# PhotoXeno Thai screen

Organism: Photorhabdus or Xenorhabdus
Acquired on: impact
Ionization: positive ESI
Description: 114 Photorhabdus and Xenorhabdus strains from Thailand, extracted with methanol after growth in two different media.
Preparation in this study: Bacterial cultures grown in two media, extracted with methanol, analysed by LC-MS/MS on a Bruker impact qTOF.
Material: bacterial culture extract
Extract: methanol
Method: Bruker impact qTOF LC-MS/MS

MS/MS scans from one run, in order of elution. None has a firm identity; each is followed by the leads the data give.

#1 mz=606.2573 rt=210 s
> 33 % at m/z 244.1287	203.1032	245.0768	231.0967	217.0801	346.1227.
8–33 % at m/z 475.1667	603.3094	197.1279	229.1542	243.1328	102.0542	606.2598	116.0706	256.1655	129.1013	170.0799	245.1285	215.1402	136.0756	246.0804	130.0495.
C24H40N5O13+; most likely C24H39N5O13 as [M+H]+. No structure assigned.

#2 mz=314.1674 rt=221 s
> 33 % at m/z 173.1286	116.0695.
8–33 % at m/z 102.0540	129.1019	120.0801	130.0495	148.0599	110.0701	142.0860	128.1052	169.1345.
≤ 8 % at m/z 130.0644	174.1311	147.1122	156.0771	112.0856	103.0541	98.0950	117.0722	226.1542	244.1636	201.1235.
Fragments with one fitting formula: 169.1345 C9H17N2O+, 116.0695 C5H10NO2+, 102.0540 C4H8NO2+. Tentative formulas, best first: C14H24N3O5+ (94% of fragment height).

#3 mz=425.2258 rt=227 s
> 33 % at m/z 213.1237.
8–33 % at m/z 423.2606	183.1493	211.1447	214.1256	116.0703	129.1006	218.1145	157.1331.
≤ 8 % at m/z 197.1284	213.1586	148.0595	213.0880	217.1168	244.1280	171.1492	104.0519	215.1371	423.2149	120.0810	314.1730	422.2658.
Fragments with one fitting formula: 116.0703 C5H10NO2+. Tentative formulas, best first: C21H33N2O7+ (84% of fragment height).

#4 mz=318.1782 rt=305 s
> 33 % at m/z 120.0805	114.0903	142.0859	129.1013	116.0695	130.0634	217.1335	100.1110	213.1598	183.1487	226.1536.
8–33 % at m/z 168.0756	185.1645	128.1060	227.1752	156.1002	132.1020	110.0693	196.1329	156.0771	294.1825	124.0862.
Fragments with one fitting formula: 116.0695 C5H10NO2+, 100.1110 C6H14N+. Tentative formulas, best first: C17H24N3O3+ (100% of fragment height).

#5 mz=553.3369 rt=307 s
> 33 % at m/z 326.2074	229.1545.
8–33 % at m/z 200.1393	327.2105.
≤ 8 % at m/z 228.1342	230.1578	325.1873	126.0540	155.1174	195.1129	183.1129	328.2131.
Tentatively CCC(C)C(NC(=O)C(N)CC(N)=O)C(=O)N1CCCC1C(=O)N1CCCC1C(=O)NC(CC(C)C)C(=O)O or a related isomer (C26H44N6O7, [M+H]+). Likely class: Polypeptides. This scan alone may not settle the call.
Ranked candidates for C26H44N6O7 [M+H]+: 0.28 CCC(C)C(NC(=O)C(N)CC(N)=O)C(=O)N1CCCC1C(=O)N1CCCC1C(=O)NC(CC(C)C)C(=O)O; 0.08 CCC(C)C(NC(=O)C1CCCN1C(=O)C1CCCN1C(=O)C(NC(=O)C(N)CC(N)=O)C(C)CC)C(=O)O (in silico); 0.64 none of these

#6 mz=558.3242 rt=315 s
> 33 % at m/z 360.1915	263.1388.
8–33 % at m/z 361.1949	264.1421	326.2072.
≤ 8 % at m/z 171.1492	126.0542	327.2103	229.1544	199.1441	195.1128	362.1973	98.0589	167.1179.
Likely CC(C)C(N)C(=O)NC(C(=O)N1CCCC1C(=O)N1CCCC1C(=O)NC(Cc1ccccc1)C(=O)O)C(C)C or a close isomer (C29H43N5O6, [M+H]+). Likely class: Polypeptides.
Ranked candidates for C29H43N5O6 [M+H]+: 0.78 CC(C)C(N)C(=O)NC(C(=O)N1CCCC1C(=O)N1CCCC1C(=O)NC(Cc1ccccc1)C(=O)O)C(C)C; 0.22 none of these

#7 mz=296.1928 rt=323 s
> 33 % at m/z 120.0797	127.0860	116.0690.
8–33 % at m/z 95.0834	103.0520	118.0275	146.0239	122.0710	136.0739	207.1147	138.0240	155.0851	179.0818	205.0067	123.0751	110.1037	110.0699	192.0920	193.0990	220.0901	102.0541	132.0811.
Fragments with one fitting formula: 116.0690 C5H10NO2+, 102.0541 C4H8NO2+.

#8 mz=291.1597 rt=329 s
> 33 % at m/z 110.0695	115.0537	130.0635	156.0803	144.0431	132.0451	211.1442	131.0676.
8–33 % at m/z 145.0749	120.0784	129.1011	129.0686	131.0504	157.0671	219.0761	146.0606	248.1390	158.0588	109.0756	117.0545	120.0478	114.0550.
Fragments with one fitting formula: 114.0550 C5H8NO2+.

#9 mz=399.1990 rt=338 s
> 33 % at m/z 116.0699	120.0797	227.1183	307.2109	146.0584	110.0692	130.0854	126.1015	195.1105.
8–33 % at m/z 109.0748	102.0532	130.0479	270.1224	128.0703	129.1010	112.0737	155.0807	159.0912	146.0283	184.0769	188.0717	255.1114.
Fragments with one fitting formula: 116.0699 C5H10NO2+, 102.0532 C4H8NO2+. Tentative formulas, best first: C21H27N4O4+ (96% of fragment height).

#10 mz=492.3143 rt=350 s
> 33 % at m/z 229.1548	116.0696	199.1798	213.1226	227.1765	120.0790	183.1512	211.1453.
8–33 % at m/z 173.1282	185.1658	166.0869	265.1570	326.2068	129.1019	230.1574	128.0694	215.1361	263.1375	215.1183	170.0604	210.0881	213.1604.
Fragments with one fitting formula: 116.0696 C5H10NO2+.

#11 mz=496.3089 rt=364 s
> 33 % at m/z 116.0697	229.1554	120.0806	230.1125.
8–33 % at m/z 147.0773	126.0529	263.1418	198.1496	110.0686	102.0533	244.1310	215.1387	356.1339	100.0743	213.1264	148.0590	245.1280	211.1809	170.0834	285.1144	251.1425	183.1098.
Fragments with one fitting formula: 116.0697 C5H10NO2+, 102.0533 C4H8NO2+.

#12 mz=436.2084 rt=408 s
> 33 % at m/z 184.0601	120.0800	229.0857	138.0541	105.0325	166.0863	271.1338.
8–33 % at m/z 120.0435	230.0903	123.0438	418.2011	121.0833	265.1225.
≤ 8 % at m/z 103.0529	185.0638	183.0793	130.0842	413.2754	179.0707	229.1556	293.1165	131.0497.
Mass differences fit H2O to 418.2011. Tentative formulas, best first: C26H30NO5+ (95% of fragment height); C18H34N3O7S+ (97% of fragment height).

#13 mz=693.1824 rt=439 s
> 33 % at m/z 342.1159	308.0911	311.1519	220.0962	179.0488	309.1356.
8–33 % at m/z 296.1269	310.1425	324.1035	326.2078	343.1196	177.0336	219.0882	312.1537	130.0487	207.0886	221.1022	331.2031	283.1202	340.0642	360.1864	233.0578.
Not annotated.

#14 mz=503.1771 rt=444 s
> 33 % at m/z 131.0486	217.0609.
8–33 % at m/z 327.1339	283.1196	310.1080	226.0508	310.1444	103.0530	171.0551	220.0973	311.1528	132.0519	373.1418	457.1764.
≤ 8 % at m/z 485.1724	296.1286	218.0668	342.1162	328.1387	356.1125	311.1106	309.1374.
Peaks explained: 283.1196 C20H15N2+, 220.0973 C12H14NO3+, 217.0609 C11H9N2O3+, 171.0551 C10H7N2O+, 131.0486 C9H7O+, 103.0530 C8H7+. C28H27N2O7+; most likely C28H26N2O7 as [M+H]+. No structure assigned.

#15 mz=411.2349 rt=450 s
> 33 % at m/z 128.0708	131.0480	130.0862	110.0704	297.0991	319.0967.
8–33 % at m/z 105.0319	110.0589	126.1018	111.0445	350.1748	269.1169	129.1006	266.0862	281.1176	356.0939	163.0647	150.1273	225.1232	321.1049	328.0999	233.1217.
Unknown.

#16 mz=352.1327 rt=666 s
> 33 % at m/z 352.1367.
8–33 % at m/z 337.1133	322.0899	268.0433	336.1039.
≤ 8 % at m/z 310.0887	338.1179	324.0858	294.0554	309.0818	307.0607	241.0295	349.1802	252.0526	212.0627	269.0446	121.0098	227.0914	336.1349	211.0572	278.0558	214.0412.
Mass differences fit C3H6 to 310.0887. Tentative formulas, best first: C21H22NO2S+ (77% of fragment height).
